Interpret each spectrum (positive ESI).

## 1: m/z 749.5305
109.101:10[C8H13+] 149.150:6 155.012:7 195.169:6 221.232:6 239.237:15[C16H31O+] 239.273:6[C17H35+] 247.238:8 265.252:12[C18H33O+] 313.272:12[C19H37O3+] 339.288:9[C21H39O3+] 340.291:12 563.504:8[C36H67O4+] 564.502:6 577.517:100 578.520:43 579.524:16 606.549:8
Likely formula C40H77O10P ([M+H]+, ion C40H78O10P+). Class: Glycerophospholipids. Estimated probability 0.97. Retention 15.3 min.

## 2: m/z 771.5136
115.040:6[C5H7O3+] 137.132:7 149.148:5 155.095:5 155.980:5 195.003:100[C3H9NaO6P+] 196.014:9 197.006:5 265.255:7[C18H33O+] 339.286:8[C19H40NaO3+] 437.256:6[C22H38NaO7+] 489.269:5 533.292:5[C26H46O9P+] 577.513:19 578.519:6 579.518:11 603.533:45 771.514:26[precursor]
Likely formula C40H77O10P ([M+Na]+, ion C40H77NaO10P+). Estimated probability 0.75. Retention 15.3 min.

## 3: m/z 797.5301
109.103:12[C8H13+] 147.082:7[C10H11O+] 195.002:100[C3H9NaO6P+] 196.001:9 197.003:6 248.238:6 265.249:7[C16H34NaO+] 362.919:6 441.264:6[C20H42O8P+] 533.275:7 602.865:6 603.534:18 604.539:12 606.544:7 618.346:6 625.516:12 626.513:6 797.523:21[precursor]
Likely formula C42H79O10P ([M+Na]+, ion C42H79NaO10P+). Class: Glycerophospholipids. Estimated probability 0.74. Retention 15.4 min.

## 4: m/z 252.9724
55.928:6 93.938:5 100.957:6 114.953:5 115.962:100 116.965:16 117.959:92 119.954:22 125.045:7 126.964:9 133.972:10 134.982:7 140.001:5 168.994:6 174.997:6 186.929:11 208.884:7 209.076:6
Likely inorganic or metal-containing ion. A better scan would help confirm this. Estimated probability 0.77. Retention 16.1 min.

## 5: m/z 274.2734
88.075:1[C4H10NO+] 102.091:3[C5H12NO+] 106.086:8[C4H12NO2+] 109.103:1[C8H13+] 110.066:1 140.165:2 162.117:1 163.113:2 174.123:2 175.105:1 212.231:3 213.084:1 230.246:3[C14H32NO+ loss of C2H4O] 256.262:23[C16H34NO+ loss of H2O] 257.148:1 257.264:5 262.944:2 274.273:100[precursor]
Likely formula C16H35NO2 ([M+H]+, ion C16H36NO2+). Estimated probability 0.85. Retention 18.0 min.
Candidates, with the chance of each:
- Palmitic acid, CCCCCCCCCCCCCCCC(=O)O as [M+NH4]+, p=0.08
- Lauryldiethanolamine, CCCCCCCCCCCCN(CCO)CCO as [M+H]+, p=0.07
- something else, p=0.85

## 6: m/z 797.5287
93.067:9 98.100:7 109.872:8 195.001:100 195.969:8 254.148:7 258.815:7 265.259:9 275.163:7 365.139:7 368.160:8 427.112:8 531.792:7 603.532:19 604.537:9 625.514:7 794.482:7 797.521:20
Ion formula probably C42H79NaO10P+. Retention 18.3 min.

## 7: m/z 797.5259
114.038:4 135.112:4 176.991:5[C3H7NaO5P+] 187.108:4 195.003:100[C3H9NaO6P+] 196.003:6 247.243:4[C18H31+] 253.056:5 265.249:4[C16H34NaO+] 321.239:6[C18H34NaO3+] 325.260:5 345.256:5 441.237:6 538.817:4 603.534:14 626.519:7 731.434:5 797.525:17[precursor]
Ion formula probably C42H79NaO10P+. Retention 18.6 min.

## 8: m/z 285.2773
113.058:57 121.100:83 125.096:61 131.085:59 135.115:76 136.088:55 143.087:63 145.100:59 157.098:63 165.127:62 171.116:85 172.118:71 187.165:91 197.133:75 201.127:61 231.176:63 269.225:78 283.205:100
Ion formula probably C18H37O2+. A better scan would help confirm this. Some main peaks are unassigned, so the spectrum may be mixed. Retention 18.7 min.

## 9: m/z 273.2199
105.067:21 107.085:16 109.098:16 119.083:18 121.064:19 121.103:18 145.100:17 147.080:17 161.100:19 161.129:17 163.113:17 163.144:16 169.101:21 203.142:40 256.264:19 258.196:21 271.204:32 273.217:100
Candidate ion formulas, none certain: C19H29O+, score 0.52. Assuming C19H29O+: assigned ions: 203.142 C14H19O+, 163.113 C11H15O+, 147.080 C10H11O+, 145.100 C11H13+, 121.103 C9H13+, 121.064 C8H9O+, 107.085 C8H11+. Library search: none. Retention 18.8 min.

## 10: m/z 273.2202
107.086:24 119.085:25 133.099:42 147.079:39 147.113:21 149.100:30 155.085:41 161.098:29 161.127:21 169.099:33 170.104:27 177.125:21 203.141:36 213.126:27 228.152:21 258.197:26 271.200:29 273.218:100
Ion formula probably C19H29O+. Some main peaks are unassigned, so the spectrum may be mixed. Retention 18.9 min.

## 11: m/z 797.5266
95.088:5 109.102:9[C8H13+] 195.002:100 196.009:6 197.011:5 203.086:5[C16H11+] 218.939:5 243.128:5 296.115:5 441.297:6 446.708:7 577.519:6 603.529:18 604.528:7 617.289:5 625.511:12 626.513:7 797.525:20[precursor]
Ion formula probably C42H79NaO10P+. Retention 18.9 min.

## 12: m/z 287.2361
107.085:19[C8H11+] 121.101:16[C9H13+] 133.101:15[C10H13+] 135.115:16[C10H15+] 137.131:13[C10H17+] 147.116:18[C11H15+] 157.101:13[C12H13+] 161.094:21[C11H13O+] 161.132:18[C12H17+] 171.115:18 175.146:20 185.130:18 199.146:12[C15H19+ loss of C5H12O] 213.163:24[C16H21+ loss of C4H10O] 227.178:16[C17H23+ loss of C3H8O] 269.225:20[C20H29+ loss of H2O] 285.220:51 287.236:100[precursor]
Composition C20H31O+; not identified further. Estimated probability 1.00. Retention 18.9 min.

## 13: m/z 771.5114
95.088:5 113.098:5[C7H13O+] 133.095:5 184.079:6 195.002:100[C3H9NaO6P+] 196.006:8 265.252:6 284.807:5 321.145:5 330.014:5 352.248:5 385.203:6 441.292:8 577.522:15 578.525:7 603.534:45 604.531:8 771.505:17
Ion formula probably C40H77NaO10P+. Retention 18.9 min.

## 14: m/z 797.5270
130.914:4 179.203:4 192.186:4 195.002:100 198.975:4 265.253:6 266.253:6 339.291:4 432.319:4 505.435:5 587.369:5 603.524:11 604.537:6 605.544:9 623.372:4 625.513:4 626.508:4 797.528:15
Likely formula C42H79O10P ([M+Na]+, ion C42H79NaO10P+). Class: Glycerophospholipids. Estimated probability 0.77. Retention 19.0 min.

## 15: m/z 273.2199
105.071:14[C8H9+] 111.080:14[C7H11O+] 121.062:11 121.100:12[C9H13+] 133.101:20[C10H13+] 135.079:23[C9H11O+] 145.101:35[C11H13+] 157.101:16[C12H13+] 159.117:15[C12H15+] 163.113:13[C11H15O+] 173.133:13[C13H17+] 174.101:15 187.110:15 188.118:14 201.162:24[C15H21+ loss of C4H8O] 215.143:14[C15H19O+ loss of C4H10] 258.196:41 273.220:100[precursor]
Ion formula probably C19H29O+. Estimated probability 0.85. Retention 19.0 min.

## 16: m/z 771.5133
113.100:8 155.802:5 163.151:7 195.002:100[C3H9NaO6P+] 211.098:7[C11H15O4+] 247.171:5[C16H23O2+] 265.253:11 339.286:11 353.260:8 355.078:5 475.319:5 523.468:6 577.515:11 578.513:8 584.898:5 599.495:9 603.532:55 771.509:20[precursor]
Ion formula probably C40H77NaO10P+. Retention 19.0 min.

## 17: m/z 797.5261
149.130:7 176.989:6 195.002:100 196.009:8 197.009:8[C8H5O6+] 234.132:5 247.245:6 332.260:7 409.331:5 446.368:5 468.313:5 489.783:5 515.263:6 603.524:8 604.529:7 625.510:6 626.513:10 797.526:22[precursor]
Ion formula probably C42H79NaO10P+. Retention 19.0 min.

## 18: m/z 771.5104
109.102:11[C8H13+] 195.002:100[C3H9NaO6P+] 196.001:12 265.250:9 339.282:10 360.372:10 381.334:7 413.264:18 441.237:8[C21H39NaO6P+] 441.295:7[C21H46O7P+] 490.256:13 577.514:16 578.525:9 579.518:10 599.497:10 603.534:97 604.547:8 771.515:17[precursor]
Ion formula probably C40H77NaO10P+. Retention 19.0 min.

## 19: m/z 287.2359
105.070:18[C8H9+] 107.083:16 109.100:26[C8H13+] 121.100:18[C9H13+] 123.116:15[C9H15+] 133.101:20[C10H13+] 135.079:46[C9H11O+] 135.114:16 137.133:17[C10H17+] 143.086:16[C11H11+] 147.116:31[C11H15+] 157.100:25[C12H13+] 159.118:27[C12H15+] 213.162:23[C16H21+ loss of C4H10O] 227.176:18 231.173:20[C16H23O+ loss of C4H8] 285.217:16 287.236:100[precursor]
Ion formula probably C20H31O+. Estimated probability 0.80. Retention 19.0 min.

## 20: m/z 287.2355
107.085:26[C8H11+] 121.101:23[C9H13+] 133.098:20 135.079:100[C9H11O+] 147.117:31[C11H15+] 151.110:30[C10H15O+] 159.116:17[C12H15+] 161.131:36[C12H17+] 165.127:18[C11H17O+] 171.120:17 185.134:18[C14H17+] 187.146:20 213.165:28[C16H21+ loss of C4H10O] 214.167:16 231.175:19[C16H23O+ loss of C4H8] 270.228:20 285.221:19 287.236:66[precursor]
Ion formula probably C20H31O+. Estimated probability 0.57. Retention 19.1 min.

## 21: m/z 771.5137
113.104:7 146.004:7 149.146:8 181.163:7 195.002:100[C3H9NaO6P+] 196.008:15 197.012:7 265.248:12[C16H34NaO+] 339.296:8 385.270:7 489.260:9 519.039:7 577.518:25 578.519:8 579.535:8 600.490:8 603.533:34 771.511:26[precursor]
Ion formula probably C40H77NaO10P+. Retention 19.2 min.

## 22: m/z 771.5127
95.082:6 160.967:6[C2H2NaO7+] 184.893:6 195.002:100[C3H9NaO6P+] 196.003:8 322.283:6 339.288:15 360.323:10 389.342:6 406.329:8 454.901:6 534.284:6 577.517:10 578.515:6 599.488:7 600.488:6 603.531:34 771.504:12
Ion formula probably C40H77NaO10P+. Retention 19.2 min.

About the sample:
Mass spectrometer: maXis
Run type: blank
Title: Cave Bacteria Metabolic Profiling
MassIVE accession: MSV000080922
